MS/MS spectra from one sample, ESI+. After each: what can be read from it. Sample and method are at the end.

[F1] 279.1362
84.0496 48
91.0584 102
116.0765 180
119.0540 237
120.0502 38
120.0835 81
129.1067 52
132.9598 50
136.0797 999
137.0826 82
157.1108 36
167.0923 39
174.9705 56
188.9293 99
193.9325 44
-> Ion formula C14H19N2O4+; adduct and structure open. This scan alone may not settle the call. Much of the strong signal is not assigned to this ion. Retention time: 1.2 min.

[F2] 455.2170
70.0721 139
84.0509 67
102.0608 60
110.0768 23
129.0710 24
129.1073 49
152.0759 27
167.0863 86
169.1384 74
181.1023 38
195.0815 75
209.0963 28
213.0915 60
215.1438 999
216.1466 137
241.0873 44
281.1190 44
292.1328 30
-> Likely formula C20H30N4O8 ([M+H]+, ion C20H31N4O8+). This scan alone may not settle the call. Estimated probability 0.86. Retention time: 2.8 min.
Structure candidates for C20H30N4O8 [M+H]+, most likely first: CC(C)C(NC(=O)C1CCCN1C(=O)C(CCC(=O)O)NC(=O)C1CCC(=O)N1)C(=O)O (in silico) 0.13 | other 0.87
Peak formulas, by exact mass: 281.1190 C18H17O3+ | 241.0873 C15H13O3+ | 215.1438 C15H19O+ | 213.0915 C14H13O2+ | 195.0815 C14H11O+ | 167.0863 C13H11+

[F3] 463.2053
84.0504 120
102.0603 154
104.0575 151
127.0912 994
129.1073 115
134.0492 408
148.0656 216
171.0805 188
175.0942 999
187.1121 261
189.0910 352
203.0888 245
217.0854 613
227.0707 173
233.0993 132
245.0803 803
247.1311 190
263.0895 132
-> Likely formula C18H30N4O10 ([M+H]+, ion C18H31N4O10+). This scan alone may not settle the call. Estimated probability 0.85. Retention time: 1.0 min.
Peak formulas, by exact mass: 263.0895 C9H15N2O7+ | 245.0803 C14H13O4+ | 227.0707 C14H11O3+ | 217.0854 C13H13O3+ | 189.0910 C12H13O2+ | 187.1121 C13H15O+ | 171.0805 C12H11O+

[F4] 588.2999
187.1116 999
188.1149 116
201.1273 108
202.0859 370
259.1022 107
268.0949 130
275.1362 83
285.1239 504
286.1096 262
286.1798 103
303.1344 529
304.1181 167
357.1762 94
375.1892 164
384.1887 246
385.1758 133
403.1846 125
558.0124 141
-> Best ion formula, uncertain: C24H42N7O10+. Estimated probability 0.61. Retention time: 2.4 min.
Peak formulas, by exact mass: 385.1758 C21H25N2O5+ | 285.1239 C16H17N2O3+ | 275.1362 C10H19N4O5+ | 202.0859 C12H12NO2+ | 201.1273 C14H17O+ | 187.1116 C13H15O+

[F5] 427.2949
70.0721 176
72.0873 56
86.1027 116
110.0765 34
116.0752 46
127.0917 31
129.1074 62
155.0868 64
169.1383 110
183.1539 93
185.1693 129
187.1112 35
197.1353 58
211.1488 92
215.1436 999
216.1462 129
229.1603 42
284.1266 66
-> Likely formula C21H38N4O5 ([M+H]+, ion C21H39N4O5+). This scan alone may not settle the call. Estimated probability 0.83. Retention time: 3.2 min.
Structure candidates for C21H38N4O5 [M+H]+, most likely first: CC(C)CC(NC(=O)C(N)C(C)C)C(=O)N1CCCC1C(=O)NC(C(=O)O)C(C)C 0.19 | CCC(C)C(NC(=O)C(N)C(C)C)C(=O)N1CCCC1C(=O)NC(C(=O)O)C(C)C (in silico) 0.07 | other 0.74
Peak formulas, by exact mass: 284.1266 C12H18N3O5+ | 229.1603 C16H21O+ | 215.1436 C15H19O+ | 211.1488 C16H19+ | 155.0868 C12H11+

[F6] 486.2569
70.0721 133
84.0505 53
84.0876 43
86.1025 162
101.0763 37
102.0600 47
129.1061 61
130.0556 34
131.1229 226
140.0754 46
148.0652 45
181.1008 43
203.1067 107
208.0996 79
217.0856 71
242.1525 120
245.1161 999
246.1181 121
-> Best ion formula, uncertain: C21H36N5O8+. Estimated probability 0.54. Retention time: 1.2 min.
Peak formulas, by exact mass: 217.0856 C13H13O3+ | 203.1067 C13H15O2+ | 181.1008 C14H13+

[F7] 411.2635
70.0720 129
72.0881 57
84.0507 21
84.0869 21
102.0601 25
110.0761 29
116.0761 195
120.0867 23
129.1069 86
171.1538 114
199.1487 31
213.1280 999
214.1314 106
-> Tentatively CC(C)C(N)C(=O)NC(C(=O)N1CCCC1C(=O)N1CCCC1C(=O)O)C(C)C or a related isomer (C20H34N4O5, [M+H]+). Likely class: Polypeptides. This scan alone may not settle the call. Estimated probability 0.63. Retention time: 2.7 min.
Structure candidates for C20H34N4O5 [M+H]+, most likely first: CC(C)C(N)C(=O)NC(C(=O)N1CCCC1C(=O)N1CCCC1C(=O)O)C(C)C 0.63 | other 0.37
Peak formulas, by exact mass: 213.1280 C15H17O+

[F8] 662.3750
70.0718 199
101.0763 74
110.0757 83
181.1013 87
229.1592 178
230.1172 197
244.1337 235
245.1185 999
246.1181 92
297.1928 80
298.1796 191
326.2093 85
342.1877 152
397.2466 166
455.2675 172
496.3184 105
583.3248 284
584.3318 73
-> Tentative formulas, best first: C32H56NO13+, score 0.15. Retention time: 3.9 min.

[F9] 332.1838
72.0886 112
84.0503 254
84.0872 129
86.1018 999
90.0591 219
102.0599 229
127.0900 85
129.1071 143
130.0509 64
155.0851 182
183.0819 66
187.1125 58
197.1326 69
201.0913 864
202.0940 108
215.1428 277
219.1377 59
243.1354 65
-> Best ion formula, uncertain: C14H26N3O6+. This spectrum alone may not be enough to confirm it. Much of the strong signal is not assigned to this ion. Retention time: 1.1 min.

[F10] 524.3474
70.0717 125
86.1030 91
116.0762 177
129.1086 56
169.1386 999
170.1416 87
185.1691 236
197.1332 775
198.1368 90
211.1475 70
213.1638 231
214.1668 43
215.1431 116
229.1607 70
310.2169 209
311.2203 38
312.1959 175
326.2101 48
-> Likely formula C26H45N5O6 ([M+H]+, ion C26H46N5O6+). Much of the strong signal is not assigned to this ion. Retention time: 3.3 min.

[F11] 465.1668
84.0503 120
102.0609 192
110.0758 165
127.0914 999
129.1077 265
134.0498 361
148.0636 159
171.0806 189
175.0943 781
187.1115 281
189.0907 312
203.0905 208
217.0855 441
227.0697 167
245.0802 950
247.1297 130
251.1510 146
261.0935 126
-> Likely formula C17H28N4O9S ([M+H]+, ion C17H29N4O9S+). Likely class: Polypeptides. Estimated probability 0.95. Retention time: 1.0 min.
Structure candidates for C17H28N4O9S [M+H]+, most likely first: CSCCC(NC(=O)C(C)N)C(=O)NC(CCC(=O)O)C(=O)NC(CC(=O)O)C(=O)O (in silico) 0.22 | other 0.78
Peak formulas, by exact mass: 247.1297 C10H19N2O5+ | 217.0855 C13H13O3+ | 189.0907 C12H13O2+ | 187.1115 C13H15O+ | 171.0806 C12H11O+

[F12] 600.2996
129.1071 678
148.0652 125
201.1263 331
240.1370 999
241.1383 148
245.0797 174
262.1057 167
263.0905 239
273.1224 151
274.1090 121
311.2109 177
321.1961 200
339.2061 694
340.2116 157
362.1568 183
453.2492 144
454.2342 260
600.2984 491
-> Likely formula C25H41N7O10 ([M+H]+, ion C25H42N7O10+). This scan alone may not settle the call. Estimated probability 0.90. Retention time: 1.1 min.
Structure candidates for C25H41N7O10 [M+H]+, most likely first: CC(C)C(NC(=O)C(CCCCN)NC(=O)C1CCC(=O)N1)C(=O)NC(CC(N)=O)C(=O)NC(CCC(=O)O)C(=O)O (in silico) 0.12 | other 0.88
Peak formulas, by exact mass: 600.2984 C25H42N7O10+ precursor | 339.2061 C21H27N2O2+ | 321.1961 C21H25N2O+ | 311.2109 C20H27N2O+ | 273.1224 C15H17N2O3+

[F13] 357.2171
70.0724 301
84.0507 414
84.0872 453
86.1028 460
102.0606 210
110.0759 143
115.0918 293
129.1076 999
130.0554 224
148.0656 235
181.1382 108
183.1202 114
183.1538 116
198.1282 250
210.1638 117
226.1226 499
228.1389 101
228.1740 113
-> Mass differences fit C5H7NO3 to 228.1740. Retention time: 2.9 min.

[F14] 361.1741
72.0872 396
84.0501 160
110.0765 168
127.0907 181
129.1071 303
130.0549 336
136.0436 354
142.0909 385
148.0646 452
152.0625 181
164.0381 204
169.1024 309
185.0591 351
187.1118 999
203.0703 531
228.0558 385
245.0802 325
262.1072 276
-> Unknown. Retention time: 0.8 min.

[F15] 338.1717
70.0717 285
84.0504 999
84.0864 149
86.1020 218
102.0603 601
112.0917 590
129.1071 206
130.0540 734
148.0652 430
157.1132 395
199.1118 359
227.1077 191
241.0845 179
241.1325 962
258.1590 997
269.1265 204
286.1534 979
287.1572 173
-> Best ion formula, uncertain: C16H24N3O5+. This spectrum alone may not be enough to confirm it. Much of the strong signal is not assigned to this ion. Retention time: 1.1 min.

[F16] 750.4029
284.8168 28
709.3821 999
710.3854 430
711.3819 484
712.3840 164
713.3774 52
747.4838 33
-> Tentative formulas, best first: C37H61NNaO13+, score 0.11. Retention time: 7.5 min.

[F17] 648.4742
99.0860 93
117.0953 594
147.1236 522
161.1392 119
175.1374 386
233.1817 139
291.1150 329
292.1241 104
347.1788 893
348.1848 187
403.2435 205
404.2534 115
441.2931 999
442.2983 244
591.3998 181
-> No confident match or formula. Retention time: 7.3 min.

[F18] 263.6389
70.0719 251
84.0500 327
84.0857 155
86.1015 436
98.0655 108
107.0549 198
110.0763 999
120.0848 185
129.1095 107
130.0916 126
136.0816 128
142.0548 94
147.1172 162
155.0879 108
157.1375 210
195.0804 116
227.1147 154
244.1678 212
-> No annotation. Retention time: 2.5 min.

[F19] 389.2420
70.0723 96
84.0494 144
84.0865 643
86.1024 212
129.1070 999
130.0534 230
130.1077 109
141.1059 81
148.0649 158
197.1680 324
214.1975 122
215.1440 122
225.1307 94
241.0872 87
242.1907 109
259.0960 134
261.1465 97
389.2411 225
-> Best ion formula, uncertain: C17H33N4O6+. This spectrum alone may not be enough to confirm it. Much of the strong signal is not assigned to this ion. Retention time: 0.9 min.

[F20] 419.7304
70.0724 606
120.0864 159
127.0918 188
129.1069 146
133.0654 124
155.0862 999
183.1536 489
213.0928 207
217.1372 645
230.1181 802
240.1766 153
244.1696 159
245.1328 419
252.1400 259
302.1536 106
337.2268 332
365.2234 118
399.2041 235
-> Not annotated. Retention time: 3.4 min.

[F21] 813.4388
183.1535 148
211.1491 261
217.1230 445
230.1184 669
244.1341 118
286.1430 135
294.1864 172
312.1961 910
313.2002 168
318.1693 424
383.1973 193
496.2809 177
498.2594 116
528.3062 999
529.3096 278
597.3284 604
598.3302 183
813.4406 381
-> Likely formula C36H60N8O13 ([M+H]+, ion C36H61N8O13+). Estimated probability 0.79. Retention time: 3.1 min.
Peak formulas, by exact mass: 813.4406 C36H61N8O13+ precursor | 312.1961 C20H26NO2+ | 244.1341 C15H18NO2+ | 230.1184 C14H16NO2+ | 217.1230 C14H17O2+ | 211.1491 C16H19+

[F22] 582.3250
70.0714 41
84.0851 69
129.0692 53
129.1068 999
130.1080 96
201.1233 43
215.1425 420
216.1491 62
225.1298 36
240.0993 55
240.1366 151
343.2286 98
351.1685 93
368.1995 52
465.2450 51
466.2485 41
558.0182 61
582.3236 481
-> Likely formula C26H43N7O8 ([M+H]+, ion C26H44N7O8+). Retention time: 1.2 min.

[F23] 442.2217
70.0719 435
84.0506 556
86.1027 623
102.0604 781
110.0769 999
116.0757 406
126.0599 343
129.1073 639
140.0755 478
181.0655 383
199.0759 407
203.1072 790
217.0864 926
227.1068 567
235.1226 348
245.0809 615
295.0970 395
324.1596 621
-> No annotation. Retention time: 2.9 min.

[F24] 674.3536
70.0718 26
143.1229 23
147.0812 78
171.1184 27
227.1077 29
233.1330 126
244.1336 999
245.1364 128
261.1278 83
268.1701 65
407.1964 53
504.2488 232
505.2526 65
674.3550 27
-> Tentatively CC(N)C(=O)NC(C(=O)N1CCCC1C(=O)NC(Cc1ccc(O)cc1)C(=O)N1CCCC1C(=O)NC(CCC(N)=O)C(=O)O)C(C)C or a related isomer (C32H47N7O9, [M+H]+). Estimated probability 0.51. Retention time: 2.9 min.
Structure candidates for C32H47N7O9 [M+H]+, most likely first: CC(N)C(=O)NC(C(=O)N1CCCC1C(=O)NC(Cc1ccc(O)cc1)C(=O)N1CCCC1C(=O)NC(CCC(N)=O)C(=O)O)C(C)C 0.51 | other 0.49
Peak formulas, by exact mass: 674.3550 C32H48N7O9+ precursor | 407.1964 C24H27N2O4+ | 268.1701 C18H22NO+ | 261.1278 C19H17O+ | 244.1336 C15H18NO2+ | 233.1330 C18H17+ | 147.0812 C10H11O+

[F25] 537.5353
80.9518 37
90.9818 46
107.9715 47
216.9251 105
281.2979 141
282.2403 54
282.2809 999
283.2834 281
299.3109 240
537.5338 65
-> Tentative formulas, best first: C34H69N2O2+, score 0.09. Retention time: 9.6 min.

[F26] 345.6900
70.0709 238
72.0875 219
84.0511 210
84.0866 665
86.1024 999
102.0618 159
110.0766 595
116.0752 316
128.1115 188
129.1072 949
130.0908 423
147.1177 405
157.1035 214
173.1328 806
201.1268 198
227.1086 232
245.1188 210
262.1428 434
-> Unknown. Retention time: 2.5 min.

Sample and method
Organism or sample type: Staphylococcus aureus
Acquired on: maXis
Preparation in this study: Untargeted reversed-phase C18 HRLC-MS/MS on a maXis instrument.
Run details: method: RP-C18 untargeted HRLC-MS/MS, maXis; medium: CA-MHB
Dataset: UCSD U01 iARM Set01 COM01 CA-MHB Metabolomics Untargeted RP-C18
Keywords: UCSD U01
